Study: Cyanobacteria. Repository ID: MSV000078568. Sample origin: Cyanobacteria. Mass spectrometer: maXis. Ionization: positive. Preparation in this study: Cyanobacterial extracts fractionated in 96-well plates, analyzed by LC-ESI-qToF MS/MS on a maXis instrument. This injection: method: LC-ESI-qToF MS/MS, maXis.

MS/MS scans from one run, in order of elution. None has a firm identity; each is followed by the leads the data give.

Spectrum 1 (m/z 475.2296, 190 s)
# 10-100%
475.232 [precursor] / 415.208 [C22H32NaO6+ (C2H4O2 lost)]
# 0-10%
473.210 / 416.218 / 254.127 / 355.182 / 338.181 / 339.204 [C15H31O8+] / 356.193 / 402.199 / 330.144 / 473.256 / 205.088 [C12H13O3+] / 417.206
Interpretation: Best ion formula, uncertain: C24H36NaO8+. (p = 0.50)

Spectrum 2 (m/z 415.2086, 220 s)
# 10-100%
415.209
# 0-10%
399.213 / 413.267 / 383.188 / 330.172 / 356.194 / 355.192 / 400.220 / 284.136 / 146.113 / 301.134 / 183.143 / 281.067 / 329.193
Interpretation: Best ion formula, uncertain: C22H32NaO6+.

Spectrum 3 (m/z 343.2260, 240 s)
# 10-100%
283.205 [C20H27O+ (C2H4O2 lost)] / 343.231 / 265.199 / 171.116 [C13H15+] / 157.101 [C12H13+] / 241.158 [C17H21O+] / 239.179 [C18H23+] / 301.214 [C20H29O2+ (C2H2O lost)] / 149.098 [C10H13O+] / 284.208 / 242.168 / 155.081 / 240.153 / 121.100 [C9H13+]
Interpretation: Composition C22H31O3+; not identified further. This scan alone may not settle the call. (p = 0.90)

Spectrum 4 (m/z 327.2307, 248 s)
# 10-100%
267.209 [C20H27+ (C2H4O2 lost)] / 225.164 [C17H21+] / 327.232 [precursor] / 268.210 / 183.115 [C14H15+] / 226.172 / 182.109 / 269.224 [C20H29+ (C2H2O2 lost)] / 195.117 [C15H15+] / 145.101 [C11H13+] / 185.134 [C14H17+] / 173.134 [C13H17+] / 170.110 / 197.131 [C15H17+]
Interpretation: Best ion formula, uncertain: C22H31O2+. (p = 0.68)

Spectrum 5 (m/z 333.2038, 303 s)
# 10-100%
204.113 / 245.116 [C13H18NaO3+ (C5H12O lost)] / 333.203 [precursor] / 135.077 [C7H12NaO+] / 246.119 / 205.113
# 0-10%
236.105 / 206.125 / 207.098 [C10H16NaO3+] / 203.065 [C10H12NaO3+] / 315.193 [C18H28NaO3+ (H2O lost)] / 217.120 [C12H18NaO2+] / 221.112 [C11H18NaO3+] / 316.203
Interpretation: Ion C18H30NaO4+, likely [M+Na]+ of C18H30O4; structure open. This scan alone may not settle the call. (p = 0.74)

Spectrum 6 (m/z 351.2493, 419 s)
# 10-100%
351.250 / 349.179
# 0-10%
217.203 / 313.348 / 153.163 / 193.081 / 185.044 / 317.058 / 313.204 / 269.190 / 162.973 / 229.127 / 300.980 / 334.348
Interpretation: Best ion formula, uncertain: C19H36NaO4+. Another ion of the same compound would help confirm this.

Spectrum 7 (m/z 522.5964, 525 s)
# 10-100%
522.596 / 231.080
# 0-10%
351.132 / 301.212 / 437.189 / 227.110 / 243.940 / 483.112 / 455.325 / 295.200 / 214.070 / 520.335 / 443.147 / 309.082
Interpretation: Best ion formula, uncertain: C36H76N+.

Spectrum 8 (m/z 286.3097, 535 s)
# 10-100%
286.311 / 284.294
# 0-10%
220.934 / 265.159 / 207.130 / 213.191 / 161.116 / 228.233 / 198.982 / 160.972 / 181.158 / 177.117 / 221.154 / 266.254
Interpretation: Best ion formula, uncertain: C18H40NO+. This scan alone may not settle the call.

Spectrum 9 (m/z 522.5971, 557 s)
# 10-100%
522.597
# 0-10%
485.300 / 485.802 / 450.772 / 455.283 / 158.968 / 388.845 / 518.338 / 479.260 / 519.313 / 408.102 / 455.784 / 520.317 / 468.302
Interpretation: Best ion formula, uncertain: C36H76N+. This scan alone may not settle the call.

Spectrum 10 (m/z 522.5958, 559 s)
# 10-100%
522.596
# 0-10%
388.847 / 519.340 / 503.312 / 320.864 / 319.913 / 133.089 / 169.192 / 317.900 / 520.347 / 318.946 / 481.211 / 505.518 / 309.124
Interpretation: Best ion formula, uncertain: C36H76N+. This scan alone may not settle the call.

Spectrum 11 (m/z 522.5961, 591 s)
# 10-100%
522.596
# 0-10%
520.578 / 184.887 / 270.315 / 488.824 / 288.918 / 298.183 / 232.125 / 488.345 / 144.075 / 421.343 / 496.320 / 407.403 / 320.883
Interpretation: Best ion formula, uncertain: C36H76N+.

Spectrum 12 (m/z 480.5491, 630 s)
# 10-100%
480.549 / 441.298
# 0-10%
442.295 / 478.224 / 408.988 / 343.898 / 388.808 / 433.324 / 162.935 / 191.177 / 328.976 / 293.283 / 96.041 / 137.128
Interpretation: Best ion formula, uncertain: C33H70N+. This scan alone may not settle the call.

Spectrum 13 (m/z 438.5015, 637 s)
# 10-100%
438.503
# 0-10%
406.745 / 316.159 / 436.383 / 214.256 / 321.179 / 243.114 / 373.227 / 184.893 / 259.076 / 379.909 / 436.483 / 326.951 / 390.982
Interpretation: Best ion formula, uncertain: C30H64N+. This scan alone may not settle the call.

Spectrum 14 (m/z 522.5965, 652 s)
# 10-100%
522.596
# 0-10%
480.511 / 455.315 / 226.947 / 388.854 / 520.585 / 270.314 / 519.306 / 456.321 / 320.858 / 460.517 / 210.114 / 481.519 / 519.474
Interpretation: Best ion formula, uncertain: C36H76N+.

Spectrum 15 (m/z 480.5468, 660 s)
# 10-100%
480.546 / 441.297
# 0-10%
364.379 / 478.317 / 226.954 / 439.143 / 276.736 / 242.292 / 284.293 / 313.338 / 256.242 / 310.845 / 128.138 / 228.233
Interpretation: Best ion formula, uncertain: C33H70N+. This scan alone may not settle the call.

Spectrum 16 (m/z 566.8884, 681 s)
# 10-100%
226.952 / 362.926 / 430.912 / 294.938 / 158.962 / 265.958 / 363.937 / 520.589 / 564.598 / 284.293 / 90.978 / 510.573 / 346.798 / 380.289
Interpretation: Reads as inorganic or metal-containing ion. This scan alone may not settle the call. (p = 0.78)

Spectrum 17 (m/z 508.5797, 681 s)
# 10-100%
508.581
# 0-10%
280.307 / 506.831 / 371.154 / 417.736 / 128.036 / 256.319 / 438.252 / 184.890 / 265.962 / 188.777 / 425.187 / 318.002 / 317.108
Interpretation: Best ion formula, uncertain: C35H74N+. This scan alone may not settle the call.

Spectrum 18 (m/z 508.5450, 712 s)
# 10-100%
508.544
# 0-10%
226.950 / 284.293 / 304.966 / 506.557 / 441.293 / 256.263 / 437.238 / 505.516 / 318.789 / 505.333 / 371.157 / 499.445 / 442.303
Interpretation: Best ion formula, uncertain: C34H70NO+. This scan alone may not settle the call.

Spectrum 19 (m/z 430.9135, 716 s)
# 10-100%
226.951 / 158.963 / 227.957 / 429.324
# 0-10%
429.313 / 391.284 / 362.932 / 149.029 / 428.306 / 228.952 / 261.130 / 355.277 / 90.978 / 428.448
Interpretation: Reads as inorganic or metal-containing ion. (p = 0.80)

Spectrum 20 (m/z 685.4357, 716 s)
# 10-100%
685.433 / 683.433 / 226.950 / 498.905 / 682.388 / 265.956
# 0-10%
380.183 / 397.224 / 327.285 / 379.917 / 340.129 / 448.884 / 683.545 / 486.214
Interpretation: Composition C42H63NaO4P+; not identified further. Another ion of the same compound would help confirm this.

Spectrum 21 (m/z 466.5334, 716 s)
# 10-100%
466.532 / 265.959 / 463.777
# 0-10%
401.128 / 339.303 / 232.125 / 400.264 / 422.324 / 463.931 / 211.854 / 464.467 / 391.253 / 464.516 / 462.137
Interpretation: Best ion formula, uncertain: C32H68N+. This scan alone may not settle the call.

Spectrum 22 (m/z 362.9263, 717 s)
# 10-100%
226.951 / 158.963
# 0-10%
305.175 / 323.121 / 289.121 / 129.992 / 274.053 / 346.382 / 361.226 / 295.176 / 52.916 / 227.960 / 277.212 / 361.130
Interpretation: Reads as inorganic or metal-containing ion. (p = 0.80)

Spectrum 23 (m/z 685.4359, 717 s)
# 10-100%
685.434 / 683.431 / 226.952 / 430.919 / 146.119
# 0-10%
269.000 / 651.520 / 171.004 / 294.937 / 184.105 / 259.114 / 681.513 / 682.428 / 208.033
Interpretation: Composition C42H63NaO4P+; not identified further. Another ion of the same compound would help confirm this.

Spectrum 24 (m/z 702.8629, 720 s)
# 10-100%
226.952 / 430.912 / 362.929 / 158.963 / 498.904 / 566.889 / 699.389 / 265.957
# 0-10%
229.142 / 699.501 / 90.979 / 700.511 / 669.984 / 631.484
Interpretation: Reads as salt cluster ion (C10H6O16F6Na9+). This scan alone may not settle the call. (p = 0.85)

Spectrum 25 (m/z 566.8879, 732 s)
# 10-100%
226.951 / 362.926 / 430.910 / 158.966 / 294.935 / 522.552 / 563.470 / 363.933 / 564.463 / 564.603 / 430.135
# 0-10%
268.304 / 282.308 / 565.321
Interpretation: Reads as inorganic or metal-containing ion. This scan alone may not settle the call. (p = 0.64)

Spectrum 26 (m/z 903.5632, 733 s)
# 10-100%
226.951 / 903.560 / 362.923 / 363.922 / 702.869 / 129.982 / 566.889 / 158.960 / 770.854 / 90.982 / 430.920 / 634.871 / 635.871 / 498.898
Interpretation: Best ion formula, uncertain: C55H75N4O7+. This scan alone may not settle the call. Much of the strong signal is not assigned to this ion.

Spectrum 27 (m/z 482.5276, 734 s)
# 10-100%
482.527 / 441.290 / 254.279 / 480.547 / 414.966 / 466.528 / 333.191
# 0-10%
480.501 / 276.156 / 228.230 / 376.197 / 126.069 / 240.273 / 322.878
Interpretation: Composition C32H68NO+; not identified further. This scan alone may not settle the call.

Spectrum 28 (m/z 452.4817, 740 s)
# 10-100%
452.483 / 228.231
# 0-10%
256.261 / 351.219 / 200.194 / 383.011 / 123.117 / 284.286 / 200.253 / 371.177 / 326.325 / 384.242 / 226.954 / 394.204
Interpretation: Best ion formula, uncertain: C30H62NO+. This scan alone may not settle the call.
